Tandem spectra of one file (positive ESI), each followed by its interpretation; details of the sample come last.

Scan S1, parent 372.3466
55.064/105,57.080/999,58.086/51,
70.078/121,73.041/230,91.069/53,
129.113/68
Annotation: Ion formula C22H46NO3+; adduct and structure open. A better scan would help confirm this. Much of the strong signal is not assigned to this ion. Elutes at 2.5 min.

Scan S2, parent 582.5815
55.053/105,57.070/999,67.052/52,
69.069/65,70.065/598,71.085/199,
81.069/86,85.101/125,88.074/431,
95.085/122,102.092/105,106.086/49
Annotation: Formula candidates: C37H76NO3+ (83% of fragment height). If right, neutral C37H75NO3, [M+H]+. Under C37H76NO3+: fragment formulas: 106.086 C4H12NO2+, 102.092 C5H12NO+, 95.085 C7H11+, 88.074 C4H10NO+, 85.101 C6H13+, 81.069 C6H9+, 71.085 C5H11+, 70.065 C4H8N+, 69.069 C5H9+, 57.070 C4H9+, 55.053 C4H7+. Elutes at 2.8 min.

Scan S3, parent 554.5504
55.054/176 C4H7+,57.070/999 C4H9+,58.065/120,
58.073/98,69.071/64 C5H9+,70.065/485,
71.084/137 C5H11+,81.070/55 C6H9+,88.075/484,
102.089/90,106.085/70,111.112/41
Annotation: Tentative composition C35H72NO3+. Elutes at 2.9 min.

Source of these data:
Organism: Antarctic bacteria
Acquired on: Agilent QTOF
Study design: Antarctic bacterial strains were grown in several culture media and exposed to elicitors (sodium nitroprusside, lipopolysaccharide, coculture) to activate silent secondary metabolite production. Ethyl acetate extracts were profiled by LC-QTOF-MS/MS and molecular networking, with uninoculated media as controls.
Medium: YES
Data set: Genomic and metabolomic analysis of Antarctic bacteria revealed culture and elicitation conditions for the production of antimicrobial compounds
